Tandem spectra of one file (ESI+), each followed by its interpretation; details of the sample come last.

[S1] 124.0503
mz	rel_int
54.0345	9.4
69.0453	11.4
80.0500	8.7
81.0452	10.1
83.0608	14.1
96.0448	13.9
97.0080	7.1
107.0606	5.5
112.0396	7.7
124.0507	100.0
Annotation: Ion formula probably C5H6N3O+. This spectrum alone may not be enough to confirm it. It comes off at 0.2 min.

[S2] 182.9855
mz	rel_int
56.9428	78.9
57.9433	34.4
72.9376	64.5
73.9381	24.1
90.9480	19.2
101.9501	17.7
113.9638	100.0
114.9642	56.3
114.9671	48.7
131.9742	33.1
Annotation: Likely inorganic or metal-containing ion. (p = 0.80). It comes off at 0.5 min.

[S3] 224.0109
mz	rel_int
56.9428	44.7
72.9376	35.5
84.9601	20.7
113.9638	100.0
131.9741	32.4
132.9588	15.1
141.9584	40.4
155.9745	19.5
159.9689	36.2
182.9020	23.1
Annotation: Likely inorganic or metal-containing ion. (p = 0.80). It comes off at 0.5 min.

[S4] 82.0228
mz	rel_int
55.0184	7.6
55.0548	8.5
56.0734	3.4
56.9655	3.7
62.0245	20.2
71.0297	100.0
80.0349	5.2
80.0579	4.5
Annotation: No confident match or formula. It comes off at 1.3 min.

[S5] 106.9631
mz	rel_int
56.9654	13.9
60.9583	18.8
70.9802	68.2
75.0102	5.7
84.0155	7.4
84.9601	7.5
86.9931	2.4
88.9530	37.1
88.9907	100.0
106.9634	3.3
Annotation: Precursor loses H2O to 88.9530, CH2O2 to 60.9583. It comes off at 1.5 min.

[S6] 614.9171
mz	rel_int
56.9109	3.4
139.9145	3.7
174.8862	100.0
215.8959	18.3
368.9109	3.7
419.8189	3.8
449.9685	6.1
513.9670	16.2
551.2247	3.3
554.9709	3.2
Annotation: Likely inorganic or metal-containing ion. (p = 0.80). It comes off at 2.1 min.

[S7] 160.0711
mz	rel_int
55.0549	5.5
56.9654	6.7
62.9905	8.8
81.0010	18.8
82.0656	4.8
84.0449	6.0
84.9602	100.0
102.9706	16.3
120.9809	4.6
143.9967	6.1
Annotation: By mass alone: 84.0449 C4H6NO+. It comes off at 2.9 min.

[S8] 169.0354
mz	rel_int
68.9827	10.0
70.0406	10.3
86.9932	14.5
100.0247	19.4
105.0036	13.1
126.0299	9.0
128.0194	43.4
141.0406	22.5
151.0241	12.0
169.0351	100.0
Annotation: Ion formula C5H5N4O3+; adduct and structure open. It comes off at 3.5 min.

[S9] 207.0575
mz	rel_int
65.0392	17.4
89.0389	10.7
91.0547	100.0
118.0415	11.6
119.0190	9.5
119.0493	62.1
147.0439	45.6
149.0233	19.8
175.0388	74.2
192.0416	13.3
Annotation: By mass alone: 91.0547 C7H7+, 89.0389 C7H5+, 65.0392 C5H5+. Commonly read as 91.0547 (benzyl or tropylium), though other structures fit. It comes off at 5.8 min.

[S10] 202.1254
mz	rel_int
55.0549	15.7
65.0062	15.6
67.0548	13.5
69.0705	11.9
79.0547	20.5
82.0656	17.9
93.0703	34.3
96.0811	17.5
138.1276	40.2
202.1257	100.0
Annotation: Tentatively 9-methanesulfinylnonanenitrile, C[S+]([O-])CCCCCCCCC#N (C10H19NOS, [M+H]+). Class: Sulfoxides. (p = 0.66). It comes off at 6.0 min.
Structure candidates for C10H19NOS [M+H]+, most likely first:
0.66 9-methanesulfinylnonanenitrile, C[S+]([O-])CCCCCCCCC#N
0.34 something else
Peak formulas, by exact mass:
202.1257: C10H20NOS+ precursor
138.1276: C9H16N+
96.0811: C6H10N+
93.0703: C7H9+
82.0656: C5H8N+
79.0547: C6H7+
69.0705: C5H9+
67.0548: C5H7+
65.0062: CH5OS+
55.0549: C4H7+

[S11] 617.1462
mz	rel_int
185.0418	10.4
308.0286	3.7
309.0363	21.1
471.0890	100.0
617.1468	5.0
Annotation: Ion formula C27H30NaO15+; adduct and structure open. It comes off at 6.5 min.

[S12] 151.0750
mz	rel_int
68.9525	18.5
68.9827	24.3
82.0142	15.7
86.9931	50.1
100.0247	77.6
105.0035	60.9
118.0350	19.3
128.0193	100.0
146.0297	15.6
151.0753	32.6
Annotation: Ion formula probably C9H11O2+. Some main peaks are unassigned, so the spectrum may be mixed. It comes off at 6.7 min.

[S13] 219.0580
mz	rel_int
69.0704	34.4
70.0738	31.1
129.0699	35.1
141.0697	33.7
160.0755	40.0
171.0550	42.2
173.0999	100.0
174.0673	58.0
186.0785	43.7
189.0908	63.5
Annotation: Likely formula C11H10N2OS ([M+H]+, ion C11H11N2OS+). It comes off at 6.7 min.

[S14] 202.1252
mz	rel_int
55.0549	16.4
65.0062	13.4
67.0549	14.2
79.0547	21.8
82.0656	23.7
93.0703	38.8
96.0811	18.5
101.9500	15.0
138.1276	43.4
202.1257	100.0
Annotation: Tentatively 9-methanesulfinylnonanenitrile, C[S+]([O-])CCCCCCCCC#N (C10H19NOS, [M+H]+). Class: Sulfoxides. (p = 0.66). It comes off at 7.1 min.
Structure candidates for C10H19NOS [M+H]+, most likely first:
0.66 9-methanesulfinylnonanenitrile, C[S+]([O-])CCCCCCCCC#N
0.34 something else
Peak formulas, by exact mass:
202.1257: C10H20NOS+ precursor
138.1276: C9H16N+
96.0811: C6H10N+
93.0703: C7H9+
82.0656: C5H8N+
79.0547: C6H7+
67.0549: C5H7+
65.0062: CH5OS+
55.0549: C4H7+

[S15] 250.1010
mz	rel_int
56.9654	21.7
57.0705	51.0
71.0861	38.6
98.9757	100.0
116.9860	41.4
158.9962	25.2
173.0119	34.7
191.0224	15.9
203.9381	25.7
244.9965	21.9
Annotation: By mass alone: 71.0861 C5H11+, 57.0705 C4H9+. It comes off at 9.6 min.

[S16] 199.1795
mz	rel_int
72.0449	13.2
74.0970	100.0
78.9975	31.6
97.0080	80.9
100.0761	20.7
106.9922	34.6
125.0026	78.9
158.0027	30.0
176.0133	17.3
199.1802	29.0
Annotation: Likely formula C11H22N2O ([M+H]+, ion C11H23N2O+). Some main peaks are unassigned, so the spectrum may be mixed. It comes off at 9.9 min.

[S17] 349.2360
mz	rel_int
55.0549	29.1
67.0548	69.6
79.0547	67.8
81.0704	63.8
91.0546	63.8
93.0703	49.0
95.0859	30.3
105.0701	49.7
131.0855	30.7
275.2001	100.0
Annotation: Ion formula C21H33O4+; adduct and structure open. (p = 1.00). It comes off at 10.2 min.
Structure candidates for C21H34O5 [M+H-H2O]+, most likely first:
0.21 CCC=CCC1C(=O)C=CC1CCCCCCCC(=O)OCC(O)CO
0.79 something else
Peak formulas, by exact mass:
131.0855: C10H11+
105.0701: C8H9+
95.0859: C7H11+
93.0703: C7H9+
91.0546: C7H7+
81.0704: C6H9+
79.0547: C6H7+
67.0548: C5H7+
55.0549: C4H7+

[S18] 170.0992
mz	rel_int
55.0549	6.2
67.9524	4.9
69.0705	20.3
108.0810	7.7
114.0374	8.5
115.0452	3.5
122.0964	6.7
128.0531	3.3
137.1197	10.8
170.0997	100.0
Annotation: Likely formula C9H15NS ([M+H]+, ion C9H16NS+). (p = 0.83). It comes off at 11.2 min.
Peak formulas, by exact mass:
170.0997: C9H16NS+ precursor
128.0531: C6H10NS+
122.0964: C8H12N+
114.0374: C5H8NS+
108.0810: C7H10N+
69.0705: C5H9+
55.0549: C4H7+

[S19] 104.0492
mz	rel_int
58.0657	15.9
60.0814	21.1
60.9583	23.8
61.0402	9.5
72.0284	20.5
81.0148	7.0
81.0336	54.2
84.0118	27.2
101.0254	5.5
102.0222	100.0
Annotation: Unknown. It comes off at 11.4 min.

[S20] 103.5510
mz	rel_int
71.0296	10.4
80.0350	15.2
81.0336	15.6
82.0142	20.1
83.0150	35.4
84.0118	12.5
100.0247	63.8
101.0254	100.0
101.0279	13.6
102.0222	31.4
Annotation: Unassigned. It comes off at 11.4 min.

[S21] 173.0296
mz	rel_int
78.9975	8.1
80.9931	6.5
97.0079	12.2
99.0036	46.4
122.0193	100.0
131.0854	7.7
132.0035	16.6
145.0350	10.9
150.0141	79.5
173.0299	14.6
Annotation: Precursor loses CO to 145.0350. It comes off at 12.0 min.

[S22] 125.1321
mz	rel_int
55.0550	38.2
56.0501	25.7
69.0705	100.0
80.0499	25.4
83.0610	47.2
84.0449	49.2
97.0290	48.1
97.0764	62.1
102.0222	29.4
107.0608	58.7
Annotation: Ion formula C9H17+; adduct and structure open. It comes off at 12.9 min.

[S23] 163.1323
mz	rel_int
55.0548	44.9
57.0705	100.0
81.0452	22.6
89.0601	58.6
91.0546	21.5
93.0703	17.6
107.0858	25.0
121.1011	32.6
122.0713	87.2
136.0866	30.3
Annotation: Likely formula C8H18O3 ([M+H]+, ion C8H19O3+). It comes off at 14.2 min.

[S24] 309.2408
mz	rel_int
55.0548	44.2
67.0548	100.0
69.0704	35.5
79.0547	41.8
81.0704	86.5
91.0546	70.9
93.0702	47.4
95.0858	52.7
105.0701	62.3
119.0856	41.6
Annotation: Tentatively the lipid MG 16:2 (C19H34O4, [M+H-H2O]+). (p = 0.55). It comes off at 14.3 min.
Peak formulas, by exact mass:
119.0856: C9H11+
105.0701: C8H9+
95.0858: C7H11+
93.0702: C7H9+
91.0546: C7H7+
81.0704: C6H9+
79.0547: C6H7+
69.0704: C5H9+
67.0548: C5H7+
55.0548: C4H7+

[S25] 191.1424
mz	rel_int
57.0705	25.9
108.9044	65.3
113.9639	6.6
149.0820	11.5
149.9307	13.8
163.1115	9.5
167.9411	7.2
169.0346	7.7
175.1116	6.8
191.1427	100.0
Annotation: Ion formula probably C13H19O+. It comes off at 15.2 min.

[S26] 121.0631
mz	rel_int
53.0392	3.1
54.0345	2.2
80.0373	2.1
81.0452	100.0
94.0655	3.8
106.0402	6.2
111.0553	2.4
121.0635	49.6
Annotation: By mass alone: 106.0402 C5H4N3+, 81.0452 C4H5N2+. It comes off at 15.5 min.

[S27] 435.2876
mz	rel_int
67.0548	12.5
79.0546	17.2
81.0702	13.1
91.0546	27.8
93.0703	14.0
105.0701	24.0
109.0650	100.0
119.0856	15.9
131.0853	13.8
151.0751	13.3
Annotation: Ion formula probably C29H39O3+. A better scan would help confirm this. (p = 0.75). It comes off at 15.6 min.
Peak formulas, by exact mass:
151.0751: C9H11O2+
131.0853: C10H11+
119.0856: C9H11+
109.0650: C7H9O+
105.0701: C8H9+
93.0703: C7H9+
91.0546: C7H7+
81.0702: C6H9+
79.0546: C6H7+
67.0548: C5H7+

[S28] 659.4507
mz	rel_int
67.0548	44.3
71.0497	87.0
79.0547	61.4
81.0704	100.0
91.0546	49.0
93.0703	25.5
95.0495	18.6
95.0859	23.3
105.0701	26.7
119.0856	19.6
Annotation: Ion formula probably C39H63O8+. (p = 0.59). It comes off at 15.7 min.
Peak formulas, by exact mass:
119.0856: C9H11+
105.0701: C8H9+
95.0859: C7H11+
95.0495: C6H7O+
93.0703: C7H9+
91.0546: C7H7+
81.0704: C6H9+
79.0547: C6H7+
71.0497: C4H7O+
67.0548: C5H7+

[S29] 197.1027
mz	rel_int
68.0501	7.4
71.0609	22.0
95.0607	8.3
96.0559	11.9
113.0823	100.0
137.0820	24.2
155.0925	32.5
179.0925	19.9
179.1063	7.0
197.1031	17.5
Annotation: Likely formula C8H12N4O2 ([M+H]+, ion C8H13N4O2+). (p = 0.80). It comes off at 15.9 min.
Peak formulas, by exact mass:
197.1031: C8H13N4O2+ precursor
179.0925: C8H11N4O+
155.0925: C6H11N4O+
137.0820: C6H9N4+
113.0823: C4H9N4+
96.0559: C4H6N3+
95.0607: C5H7N2+
71.0609: C3H7N2+
68.0501: C4H6N+

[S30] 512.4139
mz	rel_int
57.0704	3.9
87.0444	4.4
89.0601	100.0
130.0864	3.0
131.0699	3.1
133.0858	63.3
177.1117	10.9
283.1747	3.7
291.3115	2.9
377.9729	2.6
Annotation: [M+NH4]+ of C26H54O8; a weak lead is Dodecylheptaglycol, CCCCCCCCCCCCOCCOCCOCCOCCOCCOCCOCCO or something close to it. Class: Organooxygen compounds. (p = 0.52). It comes off at 16.2 min.
Structure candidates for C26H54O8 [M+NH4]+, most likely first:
0.34 Dodecylheptaglycol, CCCCCCCCCCCCOCCOCCOCCOCCOCCOCCOCCO
0.66 something else
Peak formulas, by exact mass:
177.1117: C8H17O4+
133.0858: C6H13O3+
89.0601: C4H9O2+
87.0444: C4H7O2+

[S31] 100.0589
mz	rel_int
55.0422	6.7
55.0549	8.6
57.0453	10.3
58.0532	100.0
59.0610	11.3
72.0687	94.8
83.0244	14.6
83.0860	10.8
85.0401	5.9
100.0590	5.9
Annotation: No confident match or formula. It comes off at 16.3 min.

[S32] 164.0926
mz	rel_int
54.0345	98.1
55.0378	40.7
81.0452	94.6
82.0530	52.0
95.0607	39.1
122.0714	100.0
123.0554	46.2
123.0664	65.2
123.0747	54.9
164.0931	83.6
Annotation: Tentative formulas, best first: C7H10N5+, score 0.88. If right, neutral C7H9N5, [M+H]+. Assuming C7H10N5+: fragment formulas: 123.0664 C5H7N4+, 122.0714 C6H8N3+, 95.0607 C5H7N2+, 81.0452 C4H5N2+, 54.0345 C3H4N+. It comes off at 17.2 min.

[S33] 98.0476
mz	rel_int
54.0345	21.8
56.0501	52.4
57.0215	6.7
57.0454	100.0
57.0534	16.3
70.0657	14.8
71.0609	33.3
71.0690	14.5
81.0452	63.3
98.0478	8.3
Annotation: By mass alone: 81.0452 C4H5N2+, 57.0454 C2H5N2+, 56.0501 C3H6N+, 54.0345 C3H4N+. It comes off at 17.6 min.

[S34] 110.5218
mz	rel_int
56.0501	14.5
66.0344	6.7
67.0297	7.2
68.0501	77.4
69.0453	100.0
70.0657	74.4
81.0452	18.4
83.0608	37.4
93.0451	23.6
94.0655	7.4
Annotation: Not annotated. It comes off at 18.4 min.

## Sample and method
Organism: Arabidopsis thaliana
Instrument: Q Exactive
Study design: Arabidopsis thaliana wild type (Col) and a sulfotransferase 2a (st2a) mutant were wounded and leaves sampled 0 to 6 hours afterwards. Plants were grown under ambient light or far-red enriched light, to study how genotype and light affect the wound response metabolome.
Treatment: wounding
Method: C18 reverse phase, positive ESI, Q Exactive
Setting: ambient light
Material: leaves
Genotype: sulfotransferase 2a mutant
Extract: methanol-water (1:1)
Time: 0 h after wounding
Data set: Athaliana WT mutant 0-6h positive mode
